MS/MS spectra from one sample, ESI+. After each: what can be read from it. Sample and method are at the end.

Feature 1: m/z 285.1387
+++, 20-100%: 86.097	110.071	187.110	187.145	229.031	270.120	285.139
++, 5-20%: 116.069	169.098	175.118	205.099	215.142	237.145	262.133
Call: Small ions: 116.069 C5H10NO2+, 86.097 C5H12N+. Observed at 92 s.

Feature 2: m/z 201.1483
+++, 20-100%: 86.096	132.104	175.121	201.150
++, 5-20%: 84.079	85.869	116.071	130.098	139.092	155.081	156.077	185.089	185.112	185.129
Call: No confident match or formula. Observed at 92 s.

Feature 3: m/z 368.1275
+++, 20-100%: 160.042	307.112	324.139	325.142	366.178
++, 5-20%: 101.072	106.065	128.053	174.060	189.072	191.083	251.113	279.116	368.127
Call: Tentatively CC1(C)SC(C(NC(=O)C(N)c2ccccc2)C(=O)O)NC1C(=O)O or a related isomer (C16H21N3O5S, [M+H]+). (p = 0.51). Observed at 92 s.
Possible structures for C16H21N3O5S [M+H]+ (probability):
- CC1(C)SC(C(NC(=O)C(N)c2ccccc2)C(=O)O)NC1C(=O)O, p=37%
- CC(C)(S)C(NC=C(NC(=O)C(N)c1ccccc1)C(=O)O)C(=O)O, p=9%
- CC1(C)SC(C(NC(=O)C(N)c2ccccc2)C2OO2)NC1C(=O)O, p=4%
- not listed, p=50%
Peak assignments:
- 368.127 C16H22N3O5S+ precursor
- 324.139 C15H22N3O3S+ (loss of CO2)
- 307.112 C15H19N2O3S+ (loss of CH3NO2)
- 279.116 C14H19N2O2S+ (loss of C2H3NO3)
- 189.072 C12H13S+
- 174.060 C7H12NO2S+
- 160.042 C6H10NO2S+
- 128.053 C6H10NS+
- 106.065 C7H8N+
- 101.072 C4H9N2O+

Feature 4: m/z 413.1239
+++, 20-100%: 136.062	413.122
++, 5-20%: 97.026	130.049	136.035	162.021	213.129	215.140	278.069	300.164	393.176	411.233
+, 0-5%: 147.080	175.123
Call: C15H21N6O6S+; most likely C15H20N6O6S as [M+H]+. No structure assigned. This scan alone may not settle the call. (p = 0.77). Observed at 93 s.
Peak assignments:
- 413.122 C15H21N6O6S+ precursor
- 175.123 C11H15N2+
- 147.080 C10H11O+
- 136.062 C5H6N5+
- 130.049 C5H8NO3+

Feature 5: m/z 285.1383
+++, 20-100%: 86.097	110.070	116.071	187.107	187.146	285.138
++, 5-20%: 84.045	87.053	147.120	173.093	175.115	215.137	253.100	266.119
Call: Small ions: 116.071 C5H10NO2+, 86.097 C5H12N+, 84.045 C4H6NO+. Observed at 93 s.

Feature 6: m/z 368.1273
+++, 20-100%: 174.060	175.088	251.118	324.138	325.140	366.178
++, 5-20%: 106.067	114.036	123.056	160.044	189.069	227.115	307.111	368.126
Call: Tentatively CC1(C)SC(C(NC(=O)C(N)c2ccccc2)C(=O)O)NC1C(=O)O or a related isomer (C16H21N3O5S, [M+H]+). (p = 0.51). Observed at 93 s.
Possible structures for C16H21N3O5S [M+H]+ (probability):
- CC1(C)SC(C(NC(=O)C(N)c2ccccc2)C(=O)O)NC1C(=O)O, p=37%
- CC(C)(S)C(NC=C(NC(=O)C(N)c1ccccc1)C(=O)O)C(=O)O, p=9%
- CC1(C)SC(C(NC(=O)C(N)c2ccccc2)C2OO2)NC1C(=O)O, p=4%
- not listed, p=50%
Peak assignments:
- 368.126 C16H22N3O5S+ precursor
- 324.138 C15H22N3O3S+ (loss of CO2)
- 307.111 C15H19N2O3S+ (loss of CH3NO2)
- 175.088 C10H11N2O+
- 174.060 C7H12NO2S+
- 160.044 C6H10NO2S+
- 123.056 C6H7N2O+
- 114.036 C5H8NS+
- 106.067 C4H12NS+

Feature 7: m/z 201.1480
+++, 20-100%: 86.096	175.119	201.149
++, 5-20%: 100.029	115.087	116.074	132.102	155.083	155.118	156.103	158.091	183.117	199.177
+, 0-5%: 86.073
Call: Unassigned. Observed at 93 s.

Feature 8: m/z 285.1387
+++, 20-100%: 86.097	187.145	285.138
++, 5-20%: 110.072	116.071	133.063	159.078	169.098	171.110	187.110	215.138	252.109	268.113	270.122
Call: Small ions: 116.071 C5H10NO2+, 86.097 C5H12N+. Ranked ion formulas (unconfirmed): C12H21N4O2S+ (71% of fragment height). Observed at 94 s.

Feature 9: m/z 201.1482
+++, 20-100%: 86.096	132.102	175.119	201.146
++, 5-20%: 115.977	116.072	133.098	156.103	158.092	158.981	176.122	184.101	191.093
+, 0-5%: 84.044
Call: No confident match or formula. Observed at 94 s.

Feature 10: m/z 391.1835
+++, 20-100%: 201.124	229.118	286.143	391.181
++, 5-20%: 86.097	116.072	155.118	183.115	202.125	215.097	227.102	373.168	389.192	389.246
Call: Ion formula probably C15H27N4O8+. The call may need more than this one scan. (p = 0.70). Observed at 95 s.
Possible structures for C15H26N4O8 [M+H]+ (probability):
- Lys-Asp-Glu, NCCCCC(N)C(=O)NC(CC(=O)O)C(=O)NC(CCC(=O)O)C(=O)O, p=9%
- Lys-Glu-Asp, NCCCCC(N)C(=O)NC(CCC(=O)O)C(=O)NC(CC(=O)O)C(=O)O, p=4%
- not listed, p=87%
Peak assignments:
- 391.181 C15H27N4O8+ precursor
- 373.168 C15H25N4O7+ (loss of H2O)
- 286.143 C12H20N3O5+
- 229.118 C10H17N2O4+
- 227.102 C10H15N2O4+
- 215.097 C4H15N4O6+
- 201.124 C9H17N2O3+
- 155.118 C8H15N2O+
- 116.072 C5H10NO2+
- 86.097 C5H12N+

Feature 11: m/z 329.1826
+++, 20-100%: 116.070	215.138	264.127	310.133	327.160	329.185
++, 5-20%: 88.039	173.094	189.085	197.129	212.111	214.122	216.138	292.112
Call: Ion formula probably C14H25N4O5+. This scan alone may not settle the call. (p = 0.85). Observed at 95 s.
Possible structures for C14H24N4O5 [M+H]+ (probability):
- Asn-Pro-Val, CC(C)C(NC(=O)C1CCCN1C(=O)C(N)CC(N)=O)C(=O)O, p=11%
- Asn-Val-Pro, CC(C)C(NC(=O)C(N)CC(N)=O)C(=O)N1CCCC1C(=O)O, p=4%
- not listed, p=85%
Peak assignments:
- 329.185 C14H25N4O5+ precursor
- 215.138 C10H19N2O3+
- 197.129 C10H17N2O2+
- 189.085 C7H13N2O4+
- 116.070 C5H10NO2+
- 88.039 C3H6NO2+

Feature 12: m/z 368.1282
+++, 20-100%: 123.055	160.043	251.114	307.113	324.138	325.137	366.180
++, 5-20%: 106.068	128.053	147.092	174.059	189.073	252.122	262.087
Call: Tentatively CC1(C)SC(C(NC(=O)C(N)c2ccccc2)C(=O)O)NC1C(=O)O or a related isomer (C16H21N3O5S, [M+H]+). (p = 0.51). Observed at 95 s.
Possible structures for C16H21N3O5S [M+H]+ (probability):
- CC1(C)SC(C(NC(=O)C(N)c2ccccc2)C(=O)O)NC1C(=O)O, p=37%
- CC(C)(S)C(NC=C(NC(=O)C(N)c1ccccc1)C(=O)O)C(=O)O, p=9%
- CC1(C)SC(C(NC(=O)C(N)c2ccccc2)C2OO2)NC1C(=O)O, p=4%
- not listed, p=50%
Peak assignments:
- 324.138 C15H22N3O3S+ (loss of CO2)
- 307.113 C15H19N2O3S+ (loss of CH3NO2)
- 252.122 C13H18NO4+
- 189.073 C12H13S+
- 174.059 C7H12NO2S+
- 160.043 C6H10NO2S+
- 147.092 C9H11N2+
- 128.053 C6H10NS+
- 123.055 C6H7N2O+
- 106.068 C4H12NS+

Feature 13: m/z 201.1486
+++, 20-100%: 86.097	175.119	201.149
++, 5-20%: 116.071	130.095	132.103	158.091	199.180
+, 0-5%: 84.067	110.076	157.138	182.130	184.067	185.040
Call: Small ions: 132.103 C6H14NO2+. Observed at 95 s.

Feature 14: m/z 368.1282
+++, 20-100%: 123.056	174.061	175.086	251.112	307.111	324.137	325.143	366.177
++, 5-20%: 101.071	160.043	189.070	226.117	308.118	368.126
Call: Tentatively CC1(C)SC(C(NC(=O)C(N)c2ccccc2)C(=O)O)NC1C(=O)O or a related isomer (C16H21N3O5S, [M+H]+). Likely class: Carboxylic acids and derivatives. (p = 0.51). Observed at 96 s.
Possible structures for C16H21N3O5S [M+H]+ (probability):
- CC1(C)SC(C(NC(=O)C(N)c2ccccc2)C(=O)O)NC1C(=O)O, p=37%
- CC(C)(S)C(NC=C(NC(=O)C(N)c1ccccc1)C(=O)O)C(=O)O, p=9%
- CC1(C)SC(C(NC(=O)C(N)c2ccccc2)C2OO2)NC1C(=O)O, p=4%
- not listed, p=50%
Peak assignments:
- 368.126 C16H22N3O5S+ precursor
- 324.137 C15H22N3O3S+ (loss of CO2)
- 307.111 C15H19N2O3S+ (loss of CH3NO2)
- 251.112 C14H19O2S+
- 226.117 C10H16N3O3+
- 175.086 C10H11N2O+
- 160.043 C6H10NO2S+
- 123.056 C6H7N2O+
- 101.071 C4H9N2O+

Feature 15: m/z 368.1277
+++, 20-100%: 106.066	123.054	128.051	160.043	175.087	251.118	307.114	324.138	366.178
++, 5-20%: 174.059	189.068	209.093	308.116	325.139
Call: Tentatively CC1(C)SC(C(NC(=O)C(N)c2ccccc2)C(=O)O)NC1C(=O)O or a related isomer (C16H21N3O5S, [M+H]+). (p = 0.51). Observed at 98 s.
Possible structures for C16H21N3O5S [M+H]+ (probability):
- CC1(C)SC(C(NC(=O)C(N)c2ccccc2)C(=O)O)NC1C(=O)O, p=37%
- CC(C)(S)C(NC=C(NC(=O)C(N)c1ccccc1)C(=O)O)C(=O)O, p=9%
- CC1(C)SC(C(NC(=O)C(N)c2ccccc2)C2OO2)NC1C(=O)O, p=4%
- not listed, p=50%
Peak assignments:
- 324.138 C15H22N3O3S+ (loss of CO2)
- 307.114 C15H19N2O3S+ (loss of CH3NO2)
- 175.087 C10H11N2O+
- 174.059 C7H12NO2S+
- 160.043 C6H10NO2S+
- 128.051 C6H10NS+
- 123.054 C6H7N2O+
- 106.066 C7H8N+

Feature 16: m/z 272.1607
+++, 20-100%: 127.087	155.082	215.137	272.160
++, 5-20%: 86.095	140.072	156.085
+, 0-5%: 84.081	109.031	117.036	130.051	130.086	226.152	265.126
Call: Tentatively Gly-Pro-Val, CC(C)C(NC(=O)C1CCCN1C(=O)CN)C(=O)O or a related isomer (C12H21N3O4, [M+H]+). (p = 0.56). Observed at 99 s.
Possible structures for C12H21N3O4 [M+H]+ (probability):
- Gly-Pro-Val, CC(C)C(NC(=O)C1CCCN1C(=O)CN)C(=O)O, p=56%
- not listed, p=44%
Peak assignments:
- 272.160 C12H22N3O4+ precursor
- 215.137 C10H19N2O3+ (loss of C2H3NO)
- 155.082 C7H11N2O2+
- 140.072 C7H10NO2+
- 130.086 C6H12NO2+
- 130.051 C5H8NO3+
- 127.087 C6H11N2O+
- 86.095 C5H12N+
- 84.081 C5H10N+

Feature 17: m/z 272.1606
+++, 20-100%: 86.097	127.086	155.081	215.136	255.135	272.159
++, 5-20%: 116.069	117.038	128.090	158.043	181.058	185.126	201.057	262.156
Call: C12H22N3O4+; most likely C12H21N3O4 as [M+H]+. No structure assigned. (p = 0.84). Observed at 100 s.
Possible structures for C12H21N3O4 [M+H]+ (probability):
- Gly-Pro-Val, CC(C)C(NC(=O)C1CCCN1C(=O)CN)C(=O)O, p=8%
- CC(C)C1OC(=O)C(CCN)N(C)C(=O)CNC1=O (in silico), p=3%
- not listed, p=89%
Peak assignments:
- 272.159 C12H22N3O4+ precursor
- 255.135 C12H19N2O4+ (loss of NH3)
- 155.081 C7H11N2O2+
- 127.086 C6H11N2O+
- 116.069 C5H10NO2+
- 86.097 C5H12N+

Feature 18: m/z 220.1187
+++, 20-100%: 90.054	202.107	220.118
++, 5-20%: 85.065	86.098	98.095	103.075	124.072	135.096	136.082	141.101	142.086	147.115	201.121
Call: Tentatively pantothenic acid, CC(C)(CO)C(O)C(=O)NCCC(=O)O (C9H17NO5, [M+H]+). Observed at 100 s.

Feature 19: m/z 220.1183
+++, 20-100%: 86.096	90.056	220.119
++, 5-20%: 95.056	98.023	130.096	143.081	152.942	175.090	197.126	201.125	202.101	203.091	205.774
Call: Tentatively pantothenic acid, CC(C)(CO)C(O)C(=O)NCCC(=O)O (C9H17NO5, [M+H]+). Observed at 101 s.

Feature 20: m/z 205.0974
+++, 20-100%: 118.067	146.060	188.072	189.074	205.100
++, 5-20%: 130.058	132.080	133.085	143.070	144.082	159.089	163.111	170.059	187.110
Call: Likely Tryptophan, NC(Cc1c[nH]c2ccccc12)C(=O)O (C11H12N2O2, [M+H]+). Likely class: Indoles and derivatives. (p = 0.80). Observed at 102 s.
Possible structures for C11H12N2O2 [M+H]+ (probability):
- Tryptophan, NC(Cc1c[nH]c2ccccc12)C(=O)O, p=80%
- not listed, p=20%
Peak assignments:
- 188.072 C11H10NO2+ (loss of NH3)
- 170.059 C11H8NO+ (loss of H2O + NH3)
- 146.060 C9H8NO+ (loss of C2H5NO)
- 144.082 C10H10N+ (loss of CH3NO2)
- 132.080 C9H10N+ from *Cc1c[nH]c2ccccc12
- 118.067 C8H8N+ from *c1c[nH]c2ccccc12

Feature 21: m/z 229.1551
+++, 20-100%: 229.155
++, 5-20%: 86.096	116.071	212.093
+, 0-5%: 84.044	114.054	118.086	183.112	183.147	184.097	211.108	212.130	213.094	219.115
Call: C11H21N2O3+; most likely C11H20N2O3 as [M+H]+. No structure assigned. (p = 0.92). Observed at 103 s.
Peak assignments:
- 229.155 C11H21N2O3+ precursor
- 212.130 C11H18NO3+ (loss of NH3)
- 184.097 C9H14NO3+ (loss of C2H7N)
- 183.112 C9H15N2O2+ (loss of C2H6O)
- 118.086 C5H12NO2+
- 116.071 C5H10NO2+
- 114.054 C5H8NO2+
- 86.096 C5H12N+
- 84.044 C4H6NO+

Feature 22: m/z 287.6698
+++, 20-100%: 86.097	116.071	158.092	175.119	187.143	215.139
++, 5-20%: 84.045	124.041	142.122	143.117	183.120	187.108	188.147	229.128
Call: Small ions: 86.097 C5H12N+, 84.045 C4H6NO+. Observed at 104 s.

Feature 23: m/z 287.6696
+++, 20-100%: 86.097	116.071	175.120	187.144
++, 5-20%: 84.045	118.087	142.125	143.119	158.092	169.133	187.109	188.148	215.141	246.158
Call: Small ions: 86.097 C5H12N+, 84.045 C4H6NO+. Observed at 105 s.

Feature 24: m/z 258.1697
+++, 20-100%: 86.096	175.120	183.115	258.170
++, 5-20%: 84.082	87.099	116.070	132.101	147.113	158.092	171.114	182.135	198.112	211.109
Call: Small ions: 116.070 C5H10NO2+, 86.096 C5H12N+, 84.082 C5H10N+. Ranked ion formulas (unconfirmed): C13H24NO4+ (58% of fragment height). Observed at 106 s.

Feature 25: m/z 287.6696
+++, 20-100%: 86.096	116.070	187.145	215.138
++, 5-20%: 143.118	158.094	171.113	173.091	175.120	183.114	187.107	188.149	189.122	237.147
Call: Small ions: 86.096 C5H12N+. Observed at 106 s.

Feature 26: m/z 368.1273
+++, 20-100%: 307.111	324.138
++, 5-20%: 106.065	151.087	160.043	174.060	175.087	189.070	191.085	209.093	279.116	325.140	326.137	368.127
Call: Tentatively CC1(C)SC(C(NC(=O)C(N)c2ccccc2)C(=O)O)NC1C(=O)O or a related isomer (C16H21N3O5S, [M+H]+). (p = 0.51). Observed at 107 s.
Possible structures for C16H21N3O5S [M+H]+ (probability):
- CC1(C)SC(C(NC(=O)C(N)c2ccccc2)C(=O)O)NC1C(=O)O, p=51%
- not listed, p=49%
Peak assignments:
- 368.127 C16H22N3O5S+ precursor
- 324.138 C15H22N3O3S+ (loss of CO2)
- 307.111 C15H19N2O3S+ (loss of CH3NO2)
- 279.116 C14H19N2O2S+ (loss of C2H3NO3)
- 209.093 C10H13N2O3+
- 175.087 C10H11N2O+
- 174.060 C7H12NO2S+
- 160.043 C6H10NO2S+
- 151.087 C8H11N2O+
- 106.065 C7H8N+

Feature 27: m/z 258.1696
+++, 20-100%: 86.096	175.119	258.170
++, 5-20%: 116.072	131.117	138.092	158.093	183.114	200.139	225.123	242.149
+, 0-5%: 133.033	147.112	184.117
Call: Ranked ion formulas (unconfirmed): C13H24NO4+ (65% of fragment height). Under C13H24NO4+: peaks explained: 138.092 C8H12NO+, 116.072 C5H10NO2+, 86.096 C5H12N+. Observed at 107 s.

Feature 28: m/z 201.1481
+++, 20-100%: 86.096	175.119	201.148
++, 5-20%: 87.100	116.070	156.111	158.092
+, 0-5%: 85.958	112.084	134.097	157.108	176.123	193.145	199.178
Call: Unassigned. Observed at 108 s.

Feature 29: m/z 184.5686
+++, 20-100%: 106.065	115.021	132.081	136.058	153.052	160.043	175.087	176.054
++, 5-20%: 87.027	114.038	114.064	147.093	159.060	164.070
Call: Unknown. Observed at 109 s.

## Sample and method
Organism: Mus musculus
Acquired on: maXis
Preparation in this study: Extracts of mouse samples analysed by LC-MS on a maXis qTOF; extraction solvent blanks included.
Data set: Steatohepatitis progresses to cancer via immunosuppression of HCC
Keywords: HCC, NAFLD, NASH
